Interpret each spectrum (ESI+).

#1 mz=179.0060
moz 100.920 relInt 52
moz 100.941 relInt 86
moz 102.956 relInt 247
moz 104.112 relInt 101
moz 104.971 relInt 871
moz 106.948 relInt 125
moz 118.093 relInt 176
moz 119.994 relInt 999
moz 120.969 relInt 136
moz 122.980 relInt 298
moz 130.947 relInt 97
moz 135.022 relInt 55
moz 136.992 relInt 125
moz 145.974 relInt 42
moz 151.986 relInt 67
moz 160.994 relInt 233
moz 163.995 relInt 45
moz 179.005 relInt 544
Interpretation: Likely inorganic or metal-containing ion. (p = 0.80). Observed at 0.3 min.

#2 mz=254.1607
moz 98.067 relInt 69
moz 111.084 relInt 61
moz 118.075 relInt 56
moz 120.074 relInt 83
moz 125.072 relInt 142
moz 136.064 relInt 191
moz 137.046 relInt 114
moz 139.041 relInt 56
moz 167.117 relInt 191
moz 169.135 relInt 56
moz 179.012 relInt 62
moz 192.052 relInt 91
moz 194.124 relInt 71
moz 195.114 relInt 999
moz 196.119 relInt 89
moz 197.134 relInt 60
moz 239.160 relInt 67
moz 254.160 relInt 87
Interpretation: Tentative composition C11H20N5O2+. This scan alone may not settle the call. Observed at 0.8 min.

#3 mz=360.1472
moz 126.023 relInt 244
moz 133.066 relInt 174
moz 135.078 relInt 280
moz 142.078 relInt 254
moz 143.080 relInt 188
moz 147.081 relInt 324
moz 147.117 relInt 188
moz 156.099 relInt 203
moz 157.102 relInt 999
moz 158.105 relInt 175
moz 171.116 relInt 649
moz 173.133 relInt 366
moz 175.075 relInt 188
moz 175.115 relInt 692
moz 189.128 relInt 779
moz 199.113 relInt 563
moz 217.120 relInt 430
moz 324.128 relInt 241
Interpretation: Tentative composition C16H26NO6S+. (p = 0.52). Observed at 2.2 min.
Peaks: m/z 133.066 C9H9O+; m/z 142.078 C11H10+•; m/z 147.081 C10H11O+; m/z 147.117 C11H15+; m/z 171.116 C13H15+; m/z 173.133 C13H17+; m/z 175.075 C11H11O2+; m/z 175.115 C9H19OS+; m/z 189.128 C13H17O+; m/z 324.128 C16H22NO4S+ (loss of 2 H2O)

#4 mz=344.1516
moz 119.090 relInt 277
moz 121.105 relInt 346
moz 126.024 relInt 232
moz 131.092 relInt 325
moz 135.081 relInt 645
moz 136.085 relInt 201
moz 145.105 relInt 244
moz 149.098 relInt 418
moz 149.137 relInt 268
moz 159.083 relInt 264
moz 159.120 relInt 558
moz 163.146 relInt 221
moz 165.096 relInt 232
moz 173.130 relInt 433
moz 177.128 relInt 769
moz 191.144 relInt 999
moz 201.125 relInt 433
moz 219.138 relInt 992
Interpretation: Tentative composition C16H26NO5S+. Observed at 3.0 min.

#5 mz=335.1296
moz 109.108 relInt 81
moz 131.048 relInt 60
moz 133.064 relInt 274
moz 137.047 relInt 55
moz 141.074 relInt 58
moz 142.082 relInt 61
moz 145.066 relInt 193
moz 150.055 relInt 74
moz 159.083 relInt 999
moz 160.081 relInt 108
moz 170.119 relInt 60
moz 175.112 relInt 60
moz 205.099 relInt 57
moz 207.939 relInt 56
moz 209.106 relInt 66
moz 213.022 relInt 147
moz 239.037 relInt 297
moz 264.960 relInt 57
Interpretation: The ion is C18H23O4S+. This scan alone may not settle the call. (p = 0.90). Observed at 3.6 min.
Structure candidates, most likely first: estradiol 3-sulfate, CC12CCC3c4ccc(OS(=O)(=O)O)cc4CCC3C1CCC2O as [M+H-H2O]+: 30%; CC12C=CCC1C1CCc3cc(OS(=O)(=O)O)ccc3C1CC2 as [M+H]+ (in silico): 4%; CC12CCC3c4ccc5cc4CCC3C1CCC2OS(=O)(=O)O5 as [M+H]+: 3%; something else: 63%
Peaks: m/z 131.048 C9H7O+; m/z 133.064 C9H9O+; m/z 141.074 C8H13S+; m/z 159.083 C8H15OS+; m/z 175.112 C12H15O+; m/z 213.022 C9H9O4S+; m/z 239.037 C11H11O4S+ (loss of C7H12)

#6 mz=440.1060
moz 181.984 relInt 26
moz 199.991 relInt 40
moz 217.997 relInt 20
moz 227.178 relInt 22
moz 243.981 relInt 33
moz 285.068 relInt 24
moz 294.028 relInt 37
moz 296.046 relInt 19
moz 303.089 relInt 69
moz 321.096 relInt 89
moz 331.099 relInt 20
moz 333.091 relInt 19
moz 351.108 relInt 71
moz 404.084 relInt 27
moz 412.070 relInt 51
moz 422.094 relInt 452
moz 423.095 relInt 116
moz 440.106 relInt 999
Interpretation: Ranked ion formulas (unconfirmed): C14H23N3O11P+ 0.28; C19H17F3N3O6+ 0.21. Precursor loses H2O to 422.094. Observed at 3.6 min.

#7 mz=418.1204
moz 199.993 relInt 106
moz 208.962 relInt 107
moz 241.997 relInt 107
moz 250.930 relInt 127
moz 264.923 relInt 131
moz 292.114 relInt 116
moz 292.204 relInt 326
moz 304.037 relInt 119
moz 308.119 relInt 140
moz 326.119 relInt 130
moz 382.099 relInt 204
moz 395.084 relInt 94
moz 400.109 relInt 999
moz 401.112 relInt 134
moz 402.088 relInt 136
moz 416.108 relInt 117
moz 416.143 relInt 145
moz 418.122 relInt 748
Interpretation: Precursor loses H2O to 400.109, 2 H2O to 382.099. Observed at 3.7 min.

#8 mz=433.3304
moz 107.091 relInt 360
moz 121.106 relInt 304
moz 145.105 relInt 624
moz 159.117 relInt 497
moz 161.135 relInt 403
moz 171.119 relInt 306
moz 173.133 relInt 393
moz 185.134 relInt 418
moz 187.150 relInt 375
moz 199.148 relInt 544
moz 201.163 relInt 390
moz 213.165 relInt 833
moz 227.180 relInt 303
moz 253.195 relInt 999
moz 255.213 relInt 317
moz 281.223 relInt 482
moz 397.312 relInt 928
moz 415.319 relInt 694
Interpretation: The ion is C27H45O4+. This scan alone may not settle the call. Much of the strong signal is not assigned to this ion. Observed at 3.9 min.

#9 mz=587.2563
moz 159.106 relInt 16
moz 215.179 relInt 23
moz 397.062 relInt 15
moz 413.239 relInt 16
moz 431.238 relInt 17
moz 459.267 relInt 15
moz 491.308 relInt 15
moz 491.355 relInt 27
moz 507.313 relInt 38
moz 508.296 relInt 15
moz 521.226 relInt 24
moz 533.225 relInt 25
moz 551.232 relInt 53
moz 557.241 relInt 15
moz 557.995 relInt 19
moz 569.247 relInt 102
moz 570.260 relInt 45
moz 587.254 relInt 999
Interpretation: Precursor loses H2O to 569.247, 3 H2O to 533.225. Observed at 4.2 min.

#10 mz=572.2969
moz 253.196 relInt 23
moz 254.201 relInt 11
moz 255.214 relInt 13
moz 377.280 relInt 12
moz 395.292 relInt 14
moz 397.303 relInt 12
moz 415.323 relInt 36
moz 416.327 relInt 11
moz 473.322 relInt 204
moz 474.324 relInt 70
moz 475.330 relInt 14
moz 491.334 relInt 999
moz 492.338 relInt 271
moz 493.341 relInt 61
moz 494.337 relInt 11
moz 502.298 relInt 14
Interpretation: Tentative composition C27H48NaO9S+. The selected precursor is its M+1 isotope peak. (p = 0.66). Observed at 4.2 min.

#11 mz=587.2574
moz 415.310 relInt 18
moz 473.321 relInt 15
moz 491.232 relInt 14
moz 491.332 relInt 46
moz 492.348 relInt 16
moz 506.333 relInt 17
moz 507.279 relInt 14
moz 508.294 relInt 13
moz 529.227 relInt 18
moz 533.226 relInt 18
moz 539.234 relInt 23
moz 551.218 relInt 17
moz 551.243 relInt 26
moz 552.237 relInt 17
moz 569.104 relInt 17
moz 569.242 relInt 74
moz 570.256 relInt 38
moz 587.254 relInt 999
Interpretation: Precursor loses 3 H2O to 533.226. Observed at 4.4 min.

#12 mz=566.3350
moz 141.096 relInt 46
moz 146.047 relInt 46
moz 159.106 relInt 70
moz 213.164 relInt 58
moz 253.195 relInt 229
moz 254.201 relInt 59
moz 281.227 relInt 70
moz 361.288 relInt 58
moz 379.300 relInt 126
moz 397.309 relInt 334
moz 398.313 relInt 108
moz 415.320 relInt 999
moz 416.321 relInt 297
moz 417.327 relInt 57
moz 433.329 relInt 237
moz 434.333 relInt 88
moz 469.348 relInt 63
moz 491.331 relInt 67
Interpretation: The ion is C27H52NO9S+. This ion alone may not settle the call. Observed at 4.5 min.

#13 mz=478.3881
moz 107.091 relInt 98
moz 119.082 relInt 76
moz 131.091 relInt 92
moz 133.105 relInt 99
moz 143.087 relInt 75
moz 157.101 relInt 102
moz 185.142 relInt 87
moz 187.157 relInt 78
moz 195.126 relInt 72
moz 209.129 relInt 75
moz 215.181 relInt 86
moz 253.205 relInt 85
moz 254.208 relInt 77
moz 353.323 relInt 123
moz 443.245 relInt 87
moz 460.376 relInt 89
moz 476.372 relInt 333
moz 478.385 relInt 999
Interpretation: Tentative composition C29H52NO4+. Observed at 4.5 min.

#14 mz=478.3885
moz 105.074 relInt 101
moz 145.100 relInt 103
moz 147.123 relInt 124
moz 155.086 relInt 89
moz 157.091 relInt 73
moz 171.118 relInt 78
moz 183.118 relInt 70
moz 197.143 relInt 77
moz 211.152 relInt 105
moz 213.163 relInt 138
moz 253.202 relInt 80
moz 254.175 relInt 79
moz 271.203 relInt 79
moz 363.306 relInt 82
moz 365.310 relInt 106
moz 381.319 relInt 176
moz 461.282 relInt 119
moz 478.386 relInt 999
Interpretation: Tentative composition C29H52NO4+. Observed at 4.5 min.

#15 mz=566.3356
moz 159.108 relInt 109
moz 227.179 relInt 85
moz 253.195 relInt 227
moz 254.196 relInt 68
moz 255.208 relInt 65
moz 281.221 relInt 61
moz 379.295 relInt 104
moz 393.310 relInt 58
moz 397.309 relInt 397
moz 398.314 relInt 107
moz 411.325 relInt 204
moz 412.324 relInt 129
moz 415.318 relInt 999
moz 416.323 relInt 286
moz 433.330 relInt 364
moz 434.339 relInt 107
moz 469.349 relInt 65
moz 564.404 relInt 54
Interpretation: Tentative composition C27H52NO9S+. This ion alone may not settle the call. Observed at 4.5 min.

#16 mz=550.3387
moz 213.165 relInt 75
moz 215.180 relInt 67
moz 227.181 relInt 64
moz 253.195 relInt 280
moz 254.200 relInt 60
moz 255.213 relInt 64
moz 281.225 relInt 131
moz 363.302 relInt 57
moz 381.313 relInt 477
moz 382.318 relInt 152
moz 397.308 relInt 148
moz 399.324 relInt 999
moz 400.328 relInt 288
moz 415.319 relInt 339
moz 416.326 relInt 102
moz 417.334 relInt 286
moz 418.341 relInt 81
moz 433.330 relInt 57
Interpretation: The ion is C27H52NO8S+. This scan alone may not settle the call. Observed at 4.7 min.

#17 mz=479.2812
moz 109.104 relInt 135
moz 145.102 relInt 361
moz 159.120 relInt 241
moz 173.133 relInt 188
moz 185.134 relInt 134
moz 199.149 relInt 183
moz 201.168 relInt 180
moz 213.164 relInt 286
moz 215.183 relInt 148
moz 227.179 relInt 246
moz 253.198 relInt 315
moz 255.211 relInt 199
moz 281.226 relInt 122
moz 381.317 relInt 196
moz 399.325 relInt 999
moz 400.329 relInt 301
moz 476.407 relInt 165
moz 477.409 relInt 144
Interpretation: Likely formula C27H46O7S ([M+H-2H2O]+, ion C27H43O5S+). (p = 0.79). Observed at 4.7 min.
Peaks: m/z 145.102 C11H13+; m/z 159.120 C9H19S+; m/z 173.133 C13H17+; m/z 185.134 C11H21S+; m/z 199.149 C15H19+; m/z 201.168 C12H25S+; m/z 213.164 C16H21+; m/z 215.183 C13H27S+; m/z 227.179 C17H23+; m/z 253.198 C16H29S+; m/z 255.211 C19H27+; m/z 281.226 C21H29+; m/z 381.317 C27H41O+ (loss of H2O4S); m/z 399.325 C27H43O2+ (loss of SO3)

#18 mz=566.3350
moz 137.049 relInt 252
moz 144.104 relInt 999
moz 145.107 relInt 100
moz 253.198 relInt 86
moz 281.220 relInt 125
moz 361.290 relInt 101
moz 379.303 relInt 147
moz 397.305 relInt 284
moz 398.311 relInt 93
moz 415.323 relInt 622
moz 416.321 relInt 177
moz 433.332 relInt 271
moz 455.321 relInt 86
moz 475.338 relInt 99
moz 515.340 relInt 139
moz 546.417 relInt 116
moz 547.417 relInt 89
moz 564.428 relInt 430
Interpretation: The ion is C27H52NO9S+. This ion alone may not settle the call. Observed at 4.9 min.

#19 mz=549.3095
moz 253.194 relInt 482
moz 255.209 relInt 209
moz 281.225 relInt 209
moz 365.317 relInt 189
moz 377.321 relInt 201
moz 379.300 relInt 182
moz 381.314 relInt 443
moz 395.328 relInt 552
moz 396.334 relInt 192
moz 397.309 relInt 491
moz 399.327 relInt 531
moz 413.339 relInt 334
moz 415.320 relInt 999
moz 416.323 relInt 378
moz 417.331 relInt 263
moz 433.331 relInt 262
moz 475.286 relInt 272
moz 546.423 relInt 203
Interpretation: Likely formula C27H48O9S ([M+H]+, ion C27H49O9S+). Much of the strong signal is not assigned to this ion. Observed at 4.9 min.

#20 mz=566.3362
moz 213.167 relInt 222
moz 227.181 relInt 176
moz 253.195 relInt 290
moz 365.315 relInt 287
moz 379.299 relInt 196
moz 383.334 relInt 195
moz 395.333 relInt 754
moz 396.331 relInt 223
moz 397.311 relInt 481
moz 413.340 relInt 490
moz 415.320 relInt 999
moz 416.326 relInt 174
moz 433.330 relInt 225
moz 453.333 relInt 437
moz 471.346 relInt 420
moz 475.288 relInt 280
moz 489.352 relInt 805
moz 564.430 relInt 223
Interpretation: Tentative composition C27H52NO9S+. This ion alone may not settle the call. Observed at 4.9 min.

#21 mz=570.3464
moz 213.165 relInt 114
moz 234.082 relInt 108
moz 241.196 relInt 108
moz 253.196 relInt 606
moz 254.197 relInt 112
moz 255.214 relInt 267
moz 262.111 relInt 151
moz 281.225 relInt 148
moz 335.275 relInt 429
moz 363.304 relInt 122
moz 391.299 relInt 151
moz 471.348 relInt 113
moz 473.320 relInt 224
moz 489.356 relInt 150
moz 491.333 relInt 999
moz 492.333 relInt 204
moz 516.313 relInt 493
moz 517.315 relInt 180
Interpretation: Likely formula C30H51NO7S ([M+H]+, ion C30H52NO7S+). This scan alone may not settle the call. (p = 0.74). Observed at 5.0 min.
Structure candidates, most likely first: CC(C=CC(C)C1CCC2C3C(O)CC4CC(O)CCC4(C)C3CC(O)C12C)C(C)C(=O)NCCS(=O)(=O)O as [M+H]+ (in silico): 9%; CC(CCC(C)(O)C(C)C(=O)NCCS(=O)(=O)O)C1CCC2C3C(O)CC4CC(O)CCC4(C)C3CC(O)C12C as [M+H-H2O]+ (in silico): 4%; something else: 87%
Peaks: m/z 213.165 C13H25S+; m/z 241.196 C18H25+; m/z 253.196 C19H25+; m/z 255.214 C16H31S+; m/z 262.111 C11H20NO4S+; m/z 281.225 C21H29+; m/z 335.275 C22H39S+; m/z 363.304 C27H39+; m/z 391.299 C28H39O+; m/z 489.356 C30H49O5+ (loss of H3NO2S); m/z 491.333 C29H47O6+ (loss of CH5NOS); m/z 516.313 C30H46NO4S+ (loss of 3 H2O)

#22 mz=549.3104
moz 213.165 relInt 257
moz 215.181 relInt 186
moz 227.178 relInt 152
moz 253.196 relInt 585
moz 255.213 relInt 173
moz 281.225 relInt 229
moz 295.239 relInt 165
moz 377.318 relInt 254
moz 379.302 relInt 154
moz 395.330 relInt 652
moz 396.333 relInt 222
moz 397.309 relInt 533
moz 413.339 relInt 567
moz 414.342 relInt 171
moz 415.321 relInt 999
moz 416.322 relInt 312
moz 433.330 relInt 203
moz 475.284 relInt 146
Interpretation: The ion is C27H49O9S+. This scan alone may not settle the call. Observed at 5.1 min.

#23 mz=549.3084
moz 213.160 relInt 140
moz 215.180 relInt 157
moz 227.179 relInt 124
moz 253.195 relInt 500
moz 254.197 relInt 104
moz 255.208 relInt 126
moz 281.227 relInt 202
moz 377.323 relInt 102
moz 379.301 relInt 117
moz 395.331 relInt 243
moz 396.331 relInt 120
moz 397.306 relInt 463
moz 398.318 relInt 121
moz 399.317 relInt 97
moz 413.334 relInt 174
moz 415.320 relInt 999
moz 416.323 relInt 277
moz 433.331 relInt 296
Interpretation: The ion is C27H49O9S+. This scan alone may not settle the call. Observed at 5.2 min.

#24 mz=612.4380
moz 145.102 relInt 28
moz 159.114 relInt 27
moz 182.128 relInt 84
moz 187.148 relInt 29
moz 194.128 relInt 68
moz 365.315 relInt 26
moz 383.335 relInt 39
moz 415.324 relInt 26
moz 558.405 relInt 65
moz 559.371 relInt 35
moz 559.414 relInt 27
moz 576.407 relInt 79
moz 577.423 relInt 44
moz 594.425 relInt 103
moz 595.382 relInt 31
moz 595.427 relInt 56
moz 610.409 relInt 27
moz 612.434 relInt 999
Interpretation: Tentative composition C36H58N3O5+. This scan alone may not settle the call. (p = 0.78). Observed at 5.2 min.
Peaks: m/z 159.114 C7H15N2O2+; m/z 182.128 C9H16N3O+; m/z 187.148 C14H19+; m/z 194.128 C10H16N3O+; m/z 365.315 C22H41N2O2+; m/z 415.324 C30H41N+•; m/z 558.405 C36H52N3O2+ (loss of 3 H2O); m/z 577.423 C36H55N3O3+•; m/z 594.425 C36H56N3O4+ (loss of H2O); m/z 612.434 C36H58N3O5+ (precursor)

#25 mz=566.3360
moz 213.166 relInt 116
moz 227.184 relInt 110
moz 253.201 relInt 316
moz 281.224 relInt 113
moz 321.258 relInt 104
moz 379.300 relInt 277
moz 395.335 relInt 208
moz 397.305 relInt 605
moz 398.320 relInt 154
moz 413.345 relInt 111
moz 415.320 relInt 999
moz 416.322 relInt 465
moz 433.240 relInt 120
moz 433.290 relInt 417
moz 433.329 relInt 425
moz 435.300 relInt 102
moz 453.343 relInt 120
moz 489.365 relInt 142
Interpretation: Tentative composition C27H52NO9S+. This ion alone may not settle the call. (p = 0.57). Observed at 5.2 min.
Peaks: m/z 213.166 C13H25S+; m/z 227.184 C14H27S+; m/z 379.300 C24H43OS+; m/z 395.335 C25H47OS+; m/z 413.345 C25H49O2S+; m/z 415.320 C24H47O3S+; m/z 453.343 C23H49O8+

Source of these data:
Source given for the study: animalia
Instrument: maXis
Preparation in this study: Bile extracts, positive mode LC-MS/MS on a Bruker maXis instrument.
Method: positive mode LC-MS/MS, maXis
Material: bile
Study: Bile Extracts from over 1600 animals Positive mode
